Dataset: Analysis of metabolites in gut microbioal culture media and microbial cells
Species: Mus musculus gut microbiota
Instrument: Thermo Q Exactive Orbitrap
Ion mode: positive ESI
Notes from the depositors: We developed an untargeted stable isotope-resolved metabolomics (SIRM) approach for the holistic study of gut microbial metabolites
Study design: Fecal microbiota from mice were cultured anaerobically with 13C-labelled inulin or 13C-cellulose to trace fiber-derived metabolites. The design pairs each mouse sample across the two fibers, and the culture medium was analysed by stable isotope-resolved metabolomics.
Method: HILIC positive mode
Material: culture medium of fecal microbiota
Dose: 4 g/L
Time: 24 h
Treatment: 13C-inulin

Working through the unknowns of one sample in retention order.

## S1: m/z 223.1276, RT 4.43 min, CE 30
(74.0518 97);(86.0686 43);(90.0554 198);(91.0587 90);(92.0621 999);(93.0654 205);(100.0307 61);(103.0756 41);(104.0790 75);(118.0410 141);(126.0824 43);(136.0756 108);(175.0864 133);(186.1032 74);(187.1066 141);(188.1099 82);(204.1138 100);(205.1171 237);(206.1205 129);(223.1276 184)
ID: Neutral losses: H2O to 205.1171, 2 H2O to 187.1066. By mass alone: 90.0554 C3H8NO2+.

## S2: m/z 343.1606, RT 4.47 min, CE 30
(70.0658 356) "C4H8N+";(72.0815 100) "C4H10N+";(84.0813 69) "C5H10N+";(86.0969 168) "C5H12N+";(87.0558 178) "C3H7N2O+";(88.0397 103) "C3H6NO2+";(115.0867 45) "C5H11N2O+";(116.0707 146) "C5H10NO2+";(120.0808 74) "C8H10N+";(129.1022 237) "C6H13N2O+";(132.1018 72) "C6H14NO2+";(133.0606 490) "C4H9N2O3+";(141.1020 219) "C7H13N2O+";(147.0763 46) "C5H11N2O3+";(166.0860 53) "C9H12NO2+";(169.0969 145) "C8H13N2O2+";(175.1161 44);(183.1489 61) "C10H19N2O+";(197.0917 54) "C9H13N2O3+";(211.1073 999) "C10H15N2O3+";(212.1110 117);(228.1703 92) "C11H22N3O2+";(244.1287 120) "C10H18N3O4+ loss of C4H5NO2";(254.1493 120) "C12H20N3O3+ loss of C2H3NO3";(272.1600 73) "C12H22N3O4+ loss of C2HNO2";(278.1696 49);(307.1676 76);(325.1844 70)
ID: Ion C14H23N4O6+, likely [M+H]+ of C14H22N4O6; structure open. Estimated probability 0.79.

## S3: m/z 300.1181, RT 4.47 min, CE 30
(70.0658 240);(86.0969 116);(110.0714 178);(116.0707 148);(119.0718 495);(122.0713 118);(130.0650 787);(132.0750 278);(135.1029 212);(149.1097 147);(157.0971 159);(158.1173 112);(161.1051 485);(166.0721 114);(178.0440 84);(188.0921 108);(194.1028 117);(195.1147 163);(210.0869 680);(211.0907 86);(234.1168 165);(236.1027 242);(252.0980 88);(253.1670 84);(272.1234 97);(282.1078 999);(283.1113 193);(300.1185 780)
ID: Neutral losses: H2O to 282.1078, CH2O2 + H2O to 236.1027. Candidate ion formulas, none certain: C12H18N3O6+ 0.75. Top candidate: [M+H]+ of C12H17N3O6. If C12H18N3O6+: assigned ions: 282.1078 C12H16N3O5+, 272.1234 C11H18N3O5+, 252.0980 C11H14N3O4+, 236.1027 C11H14N3O3+, 210.0869 C9H12N3O3+, 188.0921 C8H14NO4+, 166.0721 C5H12NO5+, 158.1173 C8H16NO2+, 157.0971 C7H13N2O2+, 130.0650 C9H8N+, 122.0713 C6H8N3+, 116.0707 C5H10NO2+, 110.0714 C5H8N3+, 86.0969 C5H12N+, 70.0658 C4H8N+.

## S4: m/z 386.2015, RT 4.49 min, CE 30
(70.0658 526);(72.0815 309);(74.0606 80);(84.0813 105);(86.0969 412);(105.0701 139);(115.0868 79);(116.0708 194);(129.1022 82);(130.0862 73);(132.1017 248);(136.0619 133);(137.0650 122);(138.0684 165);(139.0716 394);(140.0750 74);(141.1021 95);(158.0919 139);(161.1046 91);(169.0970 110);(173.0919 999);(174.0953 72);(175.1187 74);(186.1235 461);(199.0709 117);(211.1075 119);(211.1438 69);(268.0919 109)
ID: By mass alone: 173.0919 C7H13N2O3+, 158.0919 C6H12N3O2+, 141.1021 C7H13N2O+, 136.0619 C5H6N5+, 132.1017 C6H14NO2+, 130.0862 C6H12NO2+, 129.1022 C6H13N2O+, 116.0708 C5H10NO2+, 115.0868 C5H11N2O+, 105.0701 C8H9+, 86.0969 C5H12N+, 84.0813 C5H10N+, 74.0606 C3H8NO+, 72.0815 C4H10N+, 70.0658 C4H8N+.

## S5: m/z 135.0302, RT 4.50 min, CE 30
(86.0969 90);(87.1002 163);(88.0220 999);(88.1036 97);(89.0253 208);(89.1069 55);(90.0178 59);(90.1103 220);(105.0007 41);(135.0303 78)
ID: Likely Thiazolidine-4-carboxylic acid, O=C(O)C1CSCN1 (C4H7NO2S, [M+H]+). Class: Carboxylic acids and derivatives. The selected precursor is its M+1 isotope peak. Estimated probability 0.80.

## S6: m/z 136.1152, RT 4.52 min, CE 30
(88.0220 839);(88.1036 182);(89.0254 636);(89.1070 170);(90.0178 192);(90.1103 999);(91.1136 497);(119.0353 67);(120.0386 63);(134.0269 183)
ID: Neutral losses: CH2O2 to 90.1103. The spectrum may be mixed.

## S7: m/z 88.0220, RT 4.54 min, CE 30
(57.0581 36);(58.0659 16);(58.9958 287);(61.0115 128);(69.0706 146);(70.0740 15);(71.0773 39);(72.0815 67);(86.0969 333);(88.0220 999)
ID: Neutral losses: HCN to 61.0115.

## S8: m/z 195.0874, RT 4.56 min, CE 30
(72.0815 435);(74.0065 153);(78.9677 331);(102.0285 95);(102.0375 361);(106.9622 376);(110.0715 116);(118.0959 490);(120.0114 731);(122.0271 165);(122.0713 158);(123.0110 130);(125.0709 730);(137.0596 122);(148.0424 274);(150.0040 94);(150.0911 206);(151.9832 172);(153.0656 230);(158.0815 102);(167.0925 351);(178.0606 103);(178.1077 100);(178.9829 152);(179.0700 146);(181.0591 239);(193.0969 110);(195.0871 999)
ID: Best ion formula, uncertain: C8H11N4O2+. Possibly formed in the source.

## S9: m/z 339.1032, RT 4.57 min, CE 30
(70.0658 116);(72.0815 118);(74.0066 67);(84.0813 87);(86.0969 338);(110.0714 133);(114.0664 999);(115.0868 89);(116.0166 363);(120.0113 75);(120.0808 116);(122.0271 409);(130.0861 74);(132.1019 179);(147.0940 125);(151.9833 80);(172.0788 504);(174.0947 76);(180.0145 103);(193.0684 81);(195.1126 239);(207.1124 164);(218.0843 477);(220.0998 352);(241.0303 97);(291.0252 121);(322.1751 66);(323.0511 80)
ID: By mass alone: 132.1019 C6H14NO2+, 130.0861 C6H12NO2+, 120.0808 C8H10N+, 115.0868 C5H11N2O+, 114.0664 C4H8N3O+, 110.0714 C5H8N3+, 86.0969 C5H12N+, 84.0813 C5H10N+, 72.0815 C4H10N+, 70.0658 C4H8N+.

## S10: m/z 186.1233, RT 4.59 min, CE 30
(70.0658 377) "C4H8N+";(72.0815 379) "C4H10N+";(87.0558 48) "C3H7N2O+ loss of C5H9NO";(99.0556 141) "C4H7N2O+ loss of C4H9NO";(115.0867 547) "C5H11N2O+ loss of C3H5NO";(116.0707 89) "C5H10NO2+ loss of C3H6N2";(124.0757 128) "C7H10NO+ loss of CH6N2O";(125.0790 46);(126.0824 56);(127.0502 281) "C5H7N2O2+ loss of C3H9N";(127.0866 133) "C6H11N2O+ loss of C2H5NO";(128.0706 88) "C6H10NO2+ loss of C2H6N2";(139.0864 104) "C7H11N2O+ loss of CH5NO";(140.0703 51) "C7H10NO2+ loss of CH6N2";(141.0656 75) "C6H9N2O2+ loss of C2H7N";(141.1021 229) "C7H13N2O+ loss of CH3NO";(142.0862 94) "C7H12NO2+ loss of CH4N2";(155.0813 47) "C7H11N2O2+ loss of CH5N";(157.0970 124) "C7H13N2O2+ loss of CH3N";(167.0813 93);(168.0475 47);(168.0806 102);(169.0606 999);(169.0968 118) "C8H13N2O2+ loss of NH3";(170.0640 74);(184.0428 57);(184.0957 239);(186.1236 166) "C8H16N3O2+ precursor"
ID: Composition C8H16N3O2+; not identified further. Class: Carboxylic acids and derivatives. Estimated probability 0.96. The spectrum may be mixed.

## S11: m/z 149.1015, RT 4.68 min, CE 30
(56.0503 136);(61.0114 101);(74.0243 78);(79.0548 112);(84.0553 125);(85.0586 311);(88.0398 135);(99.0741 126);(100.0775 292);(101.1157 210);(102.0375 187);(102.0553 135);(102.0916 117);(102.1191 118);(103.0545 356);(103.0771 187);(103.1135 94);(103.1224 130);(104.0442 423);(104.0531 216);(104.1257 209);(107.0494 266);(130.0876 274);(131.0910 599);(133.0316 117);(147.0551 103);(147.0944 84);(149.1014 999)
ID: Neutral losses: H2O to 131.0910, C2H7N to 104.0442.

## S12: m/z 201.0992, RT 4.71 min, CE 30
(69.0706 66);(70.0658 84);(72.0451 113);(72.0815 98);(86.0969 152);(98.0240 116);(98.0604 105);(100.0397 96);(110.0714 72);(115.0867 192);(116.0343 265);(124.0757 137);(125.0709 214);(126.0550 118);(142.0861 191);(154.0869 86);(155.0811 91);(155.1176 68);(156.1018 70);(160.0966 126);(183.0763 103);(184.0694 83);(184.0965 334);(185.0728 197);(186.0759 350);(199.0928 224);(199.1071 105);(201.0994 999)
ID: By mass alone: 156.1018 C8H14NO2+, 154.0869 C8H12NO2+, 142.0861 C7H12NO2+, 126.0550 C6H8NO2+, 125.0709 C6H9N2O+, 124.0757 C7H10NO+, 116.0343 C4H6NO3+, 115.0867 C5H11N2O+, 110.0714 C5H8N3+, 100.0397 C4H6NO2+, 98.0604 C5H8NO+, 98.0240 C4H4NO2+, 86.0969 C5H12N+, 72.0815 C4H10N+, 72.0451 C3H6NO+, 70.0658 C4H8N+. Candidate ion formulas, none certain: C5H18N2O4P+ 0.16.

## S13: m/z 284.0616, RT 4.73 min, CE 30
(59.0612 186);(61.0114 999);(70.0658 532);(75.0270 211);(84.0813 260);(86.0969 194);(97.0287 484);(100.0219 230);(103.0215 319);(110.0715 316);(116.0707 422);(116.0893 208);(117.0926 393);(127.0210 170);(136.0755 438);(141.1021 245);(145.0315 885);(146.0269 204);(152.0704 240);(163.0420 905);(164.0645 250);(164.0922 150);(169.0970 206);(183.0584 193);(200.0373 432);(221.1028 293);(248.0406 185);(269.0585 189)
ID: Neutral losses: 2 H2O to 248.0406. By mass alone: 70.0658 C4H8N+.

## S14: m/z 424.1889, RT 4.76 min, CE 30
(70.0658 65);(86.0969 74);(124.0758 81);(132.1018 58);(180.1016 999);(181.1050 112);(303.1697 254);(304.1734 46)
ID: By mass alone: 132.1018 C6H14NO2+, 124.0758 C7H10NO+, 86.0969 C5H12N+, 70.0658 C4H8N+. Candidate ion formulas, none certain: C20H30N3O5S+ 0.13.

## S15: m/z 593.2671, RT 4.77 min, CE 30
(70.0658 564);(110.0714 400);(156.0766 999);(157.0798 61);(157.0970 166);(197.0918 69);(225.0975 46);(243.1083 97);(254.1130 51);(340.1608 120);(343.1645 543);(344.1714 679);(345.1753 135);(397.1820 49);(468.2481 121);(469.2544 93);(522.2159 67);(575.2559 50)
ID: By mass alone: 157.0970 C7H13N2O2+, 156.0766 C6H10N3O2+, 110.0714 C5H8N3+, 70.0658 C4H8N+.

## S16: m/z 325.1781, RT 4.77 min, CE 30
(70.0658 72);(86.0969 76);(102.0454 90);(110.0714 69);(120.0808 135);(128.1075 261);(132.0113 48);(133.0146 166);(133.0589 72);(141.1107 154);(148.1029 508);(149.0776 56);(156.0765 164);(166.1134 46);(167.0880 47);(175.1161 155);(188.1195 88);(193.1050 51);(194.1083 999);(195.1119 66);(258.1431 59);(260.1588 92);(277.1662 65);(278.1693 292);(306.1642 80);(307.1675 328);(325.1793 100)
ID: Neutral losses: H2O to 307.1675. By mass alone: 128.1075 C7H14NO+, 120.0808 C8H10N+, 110.0714 C5H8N3+, 86.0969 C5H12N+, 70.0658 C4H8N+.

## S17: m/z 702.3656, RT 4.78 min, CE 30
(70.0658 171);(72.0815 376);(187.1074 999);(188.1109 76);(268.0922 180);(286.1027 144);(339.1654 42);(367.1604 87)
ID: By mass alone: 72.0815 C4H10N+, 70.0658 C4H8N+.

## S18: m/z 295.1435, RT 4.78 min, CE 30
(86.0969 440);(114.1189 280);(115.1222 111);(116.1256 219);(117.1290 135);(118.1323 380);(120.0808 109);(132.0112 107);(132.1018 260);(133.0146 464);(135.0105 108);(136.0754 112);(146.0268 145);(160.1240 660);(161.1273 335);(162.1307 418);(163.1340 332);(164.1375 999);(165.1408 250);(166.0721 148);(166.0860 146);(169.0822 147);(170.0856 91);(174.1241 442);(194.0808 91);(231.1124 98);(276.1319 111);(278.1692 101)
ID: By mass alone: 174.1241 C7H16N3O2+, 132.1018 C6H14NO2+, 120.0808 C8H10N+, 86.0969 C5H12N+.

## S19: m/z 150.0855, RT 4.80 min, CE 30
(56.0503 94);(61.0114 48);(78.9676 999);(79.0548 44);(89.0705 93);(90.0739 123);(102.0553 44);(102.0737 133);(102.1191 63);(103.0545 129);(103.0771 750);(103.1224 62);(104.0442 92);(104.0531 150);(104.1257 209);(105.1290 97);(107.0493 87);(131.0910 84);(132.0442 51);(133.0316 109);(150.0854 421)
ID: By mass alone: 89.0705 C3H9N2O+. The spectrum may be mixed.
